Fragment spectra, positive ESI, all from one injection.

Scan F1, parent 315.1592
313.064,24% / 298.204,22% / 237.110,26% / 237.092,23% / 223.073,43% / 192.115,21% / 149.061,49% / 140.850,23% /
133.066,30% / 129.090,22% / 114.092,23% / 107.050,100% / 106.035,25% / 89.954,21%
Likely formula C19H22O4 ([M+H]+, ion C19H23O4+). Some main peaks are unassigned, so the spectrum may be mixed. Elutes at 3.3 min.

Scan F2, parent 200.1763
184.152,14% / 183.183,6% / 183.149,100% C10H19N2O+ / 157.140,6% / 156.139,27% C9H18NO+ / 139.896,6% / 137.102,6% / 129.859,7% /
123.085,7% / 119.086,6% / 113.965,6% / 111.053,7% / 108.959,6% / 97.066,5%
Best ion formula, uncertain: C10H22N3O+. Another ion of the same compound would help confirm this. Elutes at 3.4 min.

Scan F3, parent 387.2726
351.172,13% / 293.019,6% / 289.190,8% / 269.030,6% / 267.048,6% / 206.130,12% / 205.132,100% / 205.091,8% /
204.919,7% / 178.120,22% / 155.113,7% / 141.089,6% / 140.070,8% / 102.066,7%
Composition C20H36N4NaO2+; not identified further. This scan alone may not settle the call. Elutes at 3.4 min.

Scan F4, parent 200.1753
184.149,54% / 183.150,100% C10H19N2O+ / 180.070,10% / 157.141,9% / 156.138,31% C9H18NO+ / 152.993,8% / 145.102,12% / 127.076,8% /
121.102,9% C9H13+ / 109.067,9% / 109.036,8% / 101.964,8% / 97.062,9% / 95.080,8%
Composition C10H22N3O+; not identified further. This scan alone may not settle the call. Elutes at 3.4 min.
Possible structures for C10H18N2O [M+NH4]+ (probability): N-(1-cyano-2-methylpropyl)-2,2-dimethylpropanamide, CC(C)C(C#N)NC(=O)C(C)(C)C: 0.14 | N-(2-cyanobutan-2-yl)-2,2-dimethylpropanamide, CCC(C)(C#N)NC(=O)C(C)(C)C: 0.09 | N-(1-cyanobutyl)-2,2-dimethylpropanamide, CCCC(C#N)NC(=O)C(C)(C)C: 0.06 | N-(1-cyano-2-methylpropyl)-3-methylbutanamide, CC(C)CC(=O)NC(C#N)C(C)C: 0.05 | not listed: 0.66

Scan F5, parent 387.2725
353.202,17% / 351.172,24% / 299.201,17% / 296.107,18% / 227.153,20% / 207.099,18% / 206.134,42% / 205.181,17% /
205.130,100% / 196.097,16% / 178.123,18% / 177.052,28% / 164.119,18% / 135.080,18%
Composition C20H36N4NaO2+; not identified further. This scan alone may not settle the call. Elutes at 3.4 min.

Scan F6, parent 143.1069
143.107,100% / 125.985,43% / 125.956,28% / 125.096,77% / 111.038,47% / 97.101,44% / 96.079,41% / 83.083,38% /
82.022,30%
Likely formula C8H14O2 ([M+H]+, ion C8H15O2+). Some main peaks are unassigned, so the spectrum may be mixed. Elutes at 3.5 min.

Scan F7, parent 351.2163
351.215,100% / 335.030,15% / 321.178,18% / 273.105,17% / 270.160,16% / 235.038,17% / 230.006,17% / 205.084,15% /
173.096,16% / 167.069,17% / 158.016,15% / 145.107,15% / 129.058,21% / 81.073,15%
Best ion formula, uncertain: C20H31O5+. Elutes at 3.5 min.

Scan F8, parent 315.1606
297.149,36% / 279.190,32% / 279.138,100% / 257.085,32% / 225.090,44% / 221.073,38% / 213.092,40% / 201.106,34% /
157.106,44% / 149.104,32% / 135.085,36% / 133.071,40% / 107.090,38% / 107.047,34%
Best ion formula, uncertain: C19H23O4+. This scan alone may not settle the call. Some main peaks are unassigned, so the spectrum may be mixed. Elutes at 3.5 min.

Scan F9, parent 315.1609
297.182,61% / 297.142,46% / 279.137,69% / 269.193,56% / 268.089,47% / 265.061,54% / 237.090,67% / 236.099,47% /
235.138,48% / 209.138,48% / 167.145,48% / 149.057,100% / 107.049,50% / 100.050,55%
Composition C19H23O4+; not identified further. This scan alone may not settle the call. Some main peaks are unassigned, so the spectrum may be mixed. Elutes at 3.5 min.

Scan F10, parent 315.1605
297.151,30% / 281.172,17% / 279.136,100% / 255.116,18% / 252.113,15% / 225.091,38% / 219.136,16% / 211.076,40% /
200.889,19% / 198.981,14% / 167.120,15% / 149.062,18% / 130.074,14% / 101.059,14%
Best ion formula, uncertain: C19H23O4+. This scan alone may not settle the call. Some main peaks are unassigned, so the spectrum may be mixed. Elutes at 3.5 min.

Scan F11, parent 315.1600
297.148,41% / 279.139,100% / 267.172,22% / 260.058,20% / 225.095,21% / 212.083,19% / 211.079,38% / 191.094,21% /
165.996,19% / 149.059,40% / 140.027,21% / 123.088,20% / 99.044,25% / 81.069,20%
Likely formula C19H22O4 ([M+H]+, ion C19H23O4+). Some main peaks are unassigned, so the spectrum may be mixed. Elutes at 3.5 min.

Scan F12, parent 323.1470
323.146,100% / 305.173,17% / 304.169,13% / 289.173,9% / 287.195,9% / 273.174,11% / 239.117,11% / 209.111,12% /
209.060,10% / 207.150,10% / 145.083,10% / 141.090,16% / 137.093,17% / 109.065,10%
Best ion formula, uncertain: C15H24NaO6+. This spectrum alone may not be enough to confirm it. Elutes at 3.6 min.

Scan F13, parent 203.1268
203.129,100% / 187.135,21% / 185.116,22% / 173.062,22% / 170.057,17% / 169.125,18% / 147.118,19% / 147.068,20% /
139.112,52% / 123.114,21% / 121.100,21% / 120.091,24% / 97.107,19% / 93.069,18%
Mass differences fit H2O to 185.116. Fragments with one fitting formula: 139.112 C9H15O+. Elutes at 3.6 min.

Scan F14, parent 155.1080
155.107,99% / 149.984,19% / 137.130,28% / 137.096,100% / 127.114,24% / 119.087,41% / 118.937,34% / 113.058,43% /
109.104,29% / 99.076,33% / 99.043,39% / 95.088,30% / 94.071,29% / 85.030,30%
Mass differences fit H2O to 137.096, 2 H2O to 119.087, CH2O2 to 109.104. Fragments with one fitting formula: 137.096 C9H13O+. Elutes at 3.6 min.

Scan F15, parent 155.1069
155.106,100% C9H15O2+ precursor / 149.987,8% / 137.094,20% / 128.116,8% / 127.111,15% C8H15O+ / 120.093,8% C9H12+• / 119.087,15% / 113.061,12% C6H9O2+ /
111.080,6% C7H11O+ / 109.101,29% C8H13+ / 109.067,6% / 101.058,8% / 99.045,7% C5H7O2+ / 95.085,45% C7H11+
Likely formula C9H14O2 ([M+H]+, ion C9H15O2+). Class: Lactones. This scan alone may not settle the call. Elutes at 3.7 min.
Possible structures for C9H14O2 [M+H]+ (probability): Octahydrocoumarin, trans-(-)-, O=C1CCC2CCCCC2O1: 0.30 | 5-pent-1-enyloxolan-2-one, CCCC=CC1CCC(=O)O1: 0.16 | 5-(3-methylbut-1-enyl)oxolan-2-one, CC(C)C=CC1CCC(=O)O1: 0.04 | 5-(2,2-dimethylcyclopropyl)oxolan-2-one, CC1(C)CC1C1CCC(=O)O1: 0.03 | not listed: 0.47

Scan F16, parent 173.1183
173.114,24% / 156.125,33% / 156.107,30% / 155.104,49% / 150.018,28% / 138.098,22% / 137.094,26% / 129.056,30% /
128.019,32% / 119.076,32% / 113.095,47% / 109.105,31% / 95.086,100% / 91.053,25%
Best ion formula, uncertain: C9H17O3+. This scan alone may not settle the call. Elutes at 3.7 min.

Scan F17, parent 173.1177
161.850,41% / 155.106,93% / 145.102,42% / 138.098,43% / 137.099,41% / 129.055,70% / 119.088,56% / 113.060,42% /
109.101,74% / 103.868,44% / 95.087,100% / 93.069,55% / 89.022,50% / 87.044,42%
Likely formula C9H16O3 ([M+H]+, ion C9H17O3+). Elutes at 3.7 min.

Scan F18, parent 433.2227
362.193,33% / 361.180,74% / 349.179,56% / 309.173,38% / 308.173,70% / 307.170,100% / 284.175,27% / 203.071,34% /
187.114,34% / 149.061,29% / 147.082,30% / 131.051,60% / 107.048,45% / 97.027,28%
Best ion formula, uncertain: C24H33O7+. This scan alone may not settle the call. Some main peaks are unassigned, so the spectrum may be mixed. Elutes at 3.7 min.

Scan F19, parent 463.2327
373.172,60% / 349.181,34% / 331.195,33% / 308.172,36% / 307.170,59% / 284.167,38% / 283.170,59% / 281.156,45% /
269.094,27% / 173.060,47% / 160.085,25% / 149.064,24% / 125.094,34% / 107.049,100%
Composition C25H35O8+; not identified further. This scan alone may not settle the call. Some main peaks are unassigned, so the spectrum may be mixed. Elutes at 3.7 min.

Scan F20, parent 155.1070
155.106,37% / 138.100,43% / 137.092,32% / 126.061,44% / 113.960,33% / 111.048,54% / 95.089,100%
Best ion formula, uncertain: C9H15O2+. Some main peaks are unassigned, so the spectrum may be mixed. Elutes at 3.7 min.

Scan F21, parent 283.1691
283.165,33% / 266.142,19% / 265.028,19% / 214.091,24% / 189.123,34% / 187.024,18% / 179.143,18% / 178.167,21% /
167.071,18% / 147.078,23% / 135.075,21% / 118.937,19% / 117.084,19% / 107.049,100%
Best ion formula, uncertain: C19H23O2+. This scan alone may not settle the call. Some main peaks are unassigned, so the spectrum may be mixed. Elutes at 3.7 min.

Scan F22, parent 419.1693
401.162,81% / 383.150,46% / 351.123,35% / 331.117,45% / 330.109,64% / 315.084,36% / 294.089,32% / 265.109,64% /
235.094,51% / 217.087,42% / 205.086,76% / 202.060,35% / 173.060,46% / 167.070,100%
[M+H]+ of C22H26O8; best candidate, uncertain: syringaresinol, COc1cc(C2OCC3C(c4cc(OC)c(O)c(OC)c4)OCC23)cc(OC)c1O. Elutes at 3.7 min.

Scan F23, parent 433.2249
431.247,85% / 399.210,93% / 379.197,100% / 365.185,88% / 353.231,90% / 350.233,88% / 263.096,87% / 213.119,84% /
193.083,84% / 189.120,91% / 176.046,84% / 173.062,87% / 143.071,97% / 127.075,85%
Best ion formula, uncertain: C24H33O7+. This scan alone may not settle the call. Some main peaks are unassigned, so the spectrum may be mixed. Elutes at 3.7 min.

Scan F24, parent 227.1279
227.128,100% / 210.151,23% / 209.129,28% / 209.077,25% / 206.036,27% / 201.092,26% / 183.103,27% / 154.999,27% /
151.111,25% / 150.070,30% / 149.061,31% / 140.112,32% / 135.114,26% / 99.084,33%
Composition C12H19O4+; not identified further. This scan alone may not settle the call. Some main peaks are unassigned, so the spectrum may be mixed. Elutes at 3.8 min.

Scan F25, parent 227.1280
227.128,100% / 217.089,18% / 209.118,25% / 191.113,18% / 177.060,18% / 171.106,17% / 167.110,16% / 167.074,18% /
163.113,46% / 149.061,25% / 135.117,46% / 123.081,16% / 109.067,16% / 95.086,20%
Composition C12H19O4+; not identified further. Some main peaks are unassigned, so the spectrum may be mixed. Elutes at 3.8 min.

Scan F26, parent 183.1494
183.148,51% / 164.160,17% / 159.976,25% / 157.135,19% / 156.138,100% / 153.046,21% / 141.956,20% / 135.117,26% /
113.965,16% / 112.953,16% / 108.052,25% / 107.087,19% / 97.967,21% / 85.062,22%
Composition C10H19N2O+; not identified further. This scan alone may not settle the call. Some main peaks are unassigned, so the spectrum may be mixed. Elutes at 3.8 min.

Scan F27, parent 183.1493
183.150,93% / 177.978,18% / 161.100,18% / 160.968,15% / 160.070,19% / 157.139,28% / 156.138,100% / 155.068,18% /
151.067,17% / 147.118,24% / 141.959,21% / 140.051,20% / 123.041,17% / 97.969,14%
Composition C10H19N2O+; not identified further. This scan alone may not settle the call. Some main peaks are unassigned, so the spectrum may be mixed. Elutes at 3.8 min.

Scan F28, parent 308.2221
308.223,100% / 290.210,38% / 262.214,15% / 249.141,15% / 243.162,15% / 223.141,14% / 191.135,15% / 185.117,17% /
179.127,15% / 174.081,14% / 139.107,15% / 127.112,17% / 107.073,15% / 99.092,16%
Likely formula C18H29NO3 ([M+H]+, ion C18H30NO3+). Elutes at 3.8 min.

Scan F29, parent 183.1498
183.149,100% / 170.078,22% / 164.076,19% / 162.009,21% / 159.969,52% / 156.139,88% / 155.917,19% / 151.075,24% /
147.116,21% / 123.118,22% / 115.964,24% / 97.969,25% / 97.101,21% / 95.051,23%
Composition C10H19N2O+; not identified further. This scan alone may not settle the call. Some main peaks are unassigned, so the spectrum may be mixed. Elutes at 3.8 min.

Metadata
Organism: Homo sapiens
Acquired on: maXis
Material: skin swab
Method: C18 reverse phase, ESI positive, maXis
Extract: ethanol-water (1:1)
Clinical group: healthy
Title: Metabolites of psoriasis vs healthy skin Pilot study
MassIVE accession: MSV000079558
